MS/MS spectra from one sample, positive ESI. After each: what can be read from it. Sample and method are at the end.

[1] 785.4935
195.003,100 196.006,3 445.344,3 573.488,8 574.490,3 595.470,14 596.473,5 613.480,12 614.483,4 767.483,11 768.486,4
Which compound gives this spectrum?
Composition C40H75NaO11P+; not identified further. Retention time: 997 s.

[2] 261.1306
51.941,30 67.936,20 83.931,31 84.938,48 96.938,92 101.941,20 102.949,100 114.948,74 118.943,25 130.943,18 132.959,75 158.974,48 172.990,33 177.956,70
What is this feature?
Reads as inorganic or metal-containing ion. Retention time: 1010 s.

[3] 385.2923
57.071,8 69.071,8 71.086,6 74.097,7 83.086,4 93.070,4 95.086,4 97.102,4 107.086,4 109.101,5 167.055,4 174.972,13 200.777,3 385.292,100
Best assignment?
Low-mass fragments fit 109.101 C8H13+, 107.086 C8H11+, 97.102 C7H13+, 95.086 C7H11+, 93.070 C7H9+, 83.086 C6H11+, 74.097 C4H12N+, 71.086 C5H11+, 69.071 C5H9+. No formula scored well. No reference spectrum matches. Retention time: 1048 s.

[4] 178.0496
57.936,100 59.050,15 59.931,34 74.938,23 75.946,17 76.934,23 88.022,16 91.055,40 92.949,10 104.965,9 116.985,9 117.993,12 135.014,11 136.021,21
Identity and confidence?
Low-mass fragments fit 91.055 C7H7+. Possible markers: 91.055 (benzyl or tropylium). No formula scored well. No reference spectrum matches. Retention time: 1054 s.

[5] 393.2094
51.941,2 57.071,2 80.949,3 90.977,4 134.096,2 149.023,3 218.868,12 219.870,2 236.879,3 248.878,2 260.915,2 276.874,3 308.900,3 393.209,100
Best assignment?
No formula scored well. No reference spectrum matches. Retention time: 1068 s.

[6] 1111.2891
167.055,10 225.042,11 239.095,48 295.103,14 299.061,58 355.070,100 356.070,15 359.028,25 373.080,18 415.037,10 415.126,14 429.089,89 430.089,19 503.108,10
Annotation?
Reads as siloxane background ion. Retention time: 1090 s.

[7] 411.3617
57.071,21 [C4H9+] 69.071,32 [C5H9+] 71.086,18 [C5H11+] 81.071,100 [C6H9+] 83.086,16 [C6H11+] 93.070,15 [C7H9+] 95.086,48 [C7H11+] 107.049,16 [C7H7O+] 107.086,22 [C8H11+] 109.102,28 [C8H13+] 121.101,17 [C9H13+] 135.117,17 [C10H15+] 157.101,17 [C12H13+] 411.362,24 [precursor]
Identity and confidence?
Likely formula C29H46O ([M+H]+, ion C29H47O+). Class: Steroids and steroid derivatives. Retention time: 1090 s.
Candidates, with the chance of each: Stigmasta-3,5-dien-7-one, CCC(CCC(C)C1CCC2C3C(=O)C=C4C=CCCC4(C)C3CCC12C)C(C)C as [M+H]+ 17%; CCC(CCC(C)C1CCC2C3C(=O)C=C4CC(O)CCC4(C)C3CCC12C)C(C)C as [M+H-H2O]+ 6%; Stigmasta-4,6-dien-3-one, CCC(CCC(C)C1CCC2C3C=CC4=CC(=O)CCC4(C)C3CCC12C)C(C)C as [M+H]+ 4%; not listed 73%

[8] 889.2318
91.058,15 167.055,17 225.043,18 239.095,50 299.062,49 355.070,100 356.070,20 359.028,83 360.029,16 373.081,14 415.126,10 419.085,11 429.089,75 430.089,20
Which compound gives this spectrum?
Reads as siloxane background ion. Retention time: 1098 s.

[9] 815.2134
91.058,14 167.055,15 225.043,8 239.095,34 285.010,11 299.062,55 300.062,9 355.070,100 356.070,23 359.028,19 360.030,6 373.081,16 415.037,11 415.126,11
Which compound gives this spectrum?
Reads as siloxane background ion. Retention time: 1100 s.

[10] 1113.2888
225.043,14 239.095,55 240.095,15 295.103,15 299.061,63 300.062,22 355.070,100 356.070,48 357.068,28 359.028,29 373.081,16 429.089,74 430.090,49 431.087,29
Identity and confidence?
Reads as siloxane background ion. Retention time: 1106 s.

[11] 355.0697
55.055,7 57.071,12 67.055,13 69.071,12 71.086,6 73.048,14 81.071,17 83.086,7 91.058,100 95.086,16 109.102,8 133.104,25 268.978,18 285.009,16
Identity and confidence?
Low-mass fragments fit 109.102 C8H13+, 95.086 C7H11+, 83.086 C6H11+, 81.071 C6H9+, 71.086 C5H11+, 69.071 C5H9+. No formula scored well. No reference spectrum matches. Retention time: 1107 s.

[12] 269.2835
53.003,17 55.055,89 [C4H7+] 57.071,68 [C4H9+] 67.055,28 [C5H7+] 69.071,100 [C5H9+] 71.086,17 [C5H11+] 79.055,13 81.071,28 [C6H9+] 83.086,34 [C6H11+] 88.076,11 93.071,15 95.086,16 [C7H11+] 97.065,8 97.102,13 [C7H13+]
What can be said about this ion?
Likely formula C18H36O ([M+H]+, ion C18H37O+). Retention time: 1117 s.

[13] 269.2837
53.003,19 55.055,91 [C4H7+] 57.071,61 [C4H9+] 67.055,25 [C5H7+] 69.071,100 [C5H9+] 71.086,17 [C5H11+] 79.055,14 81.071,26 [C6H9+] 83.086,35 [C6H11+] 88.076,14 93.071,11 95.086,16 [C7H11+] 97.102,13 [C7H13+] 107.086,10
Which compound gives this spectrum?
Likely formula C18H36O ([M+H]+, ion C18H37O+). Retention time: 1145 s.

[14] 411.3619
57.071,23 [C4H9+] 69.071,33 [C5H9+] 71.086,16 [C5H11+] 81.071,100 [C6H9+] 83.086,22 [C6H11+] 95.086,64 [C7H11+] 107.086,24 [C8H11+] 109.101,39 [C8H13+] 121.101,25 [C9H13+] 123.117,18 [C9H15+] 135.117,24 [C10H15+] 149.132,16 [C11H17+] 163.148,16 [C12H19+] 411.362,21 [precursor]
Which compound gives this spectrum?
Likely formula C29H46O ([M+H]+, ion C29H47O+). Class: Steroids and steroid derivatives. Retention time: 1148 s.
Candidates, with the chance of each: Stigmasta-3,5-dien-7-one, CCC(CCC(C)C1CCC2C3C(=O)C=C4C=CCCC4(C)C3CCC12C)C(C)C as [M+H]+ 17%; CCC(CCC(C)C1CCC2C3C(=O)C=C4CC(O)CCC4(C)C3CCC12C)C(C)C as [M+H-H2O]+ 6%; Stigmasta-4,6-dien-3-one, CCC(CCC(C)C1CCC2C3C=CC4=CC(=O)CCC4(C)C3CCC12C)C(C)C as [M+H]+ 4%; not listed 73%

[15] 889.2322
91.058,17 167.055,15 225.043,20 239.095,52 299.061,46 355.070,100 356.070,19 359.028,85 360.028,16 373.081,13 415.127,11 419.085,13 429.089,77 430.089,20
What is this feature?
Reads as siloxane background ion. Retention time: 1152 s.

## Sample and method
Organism: Desmonostoc muscorum
Mass spectrometer: Q Exactive Focus
Preparation in this study: SPE fractionation with n-hexane, ethyl acetate and methanol; analysed on a Q Exactive Focus.
This injection: strain: LEGE 12446; material: cyanobacterial biomass extract; method: Q Exactive Focus
Dataset: Desmonostoc muscorum LEGE 12446
Accession: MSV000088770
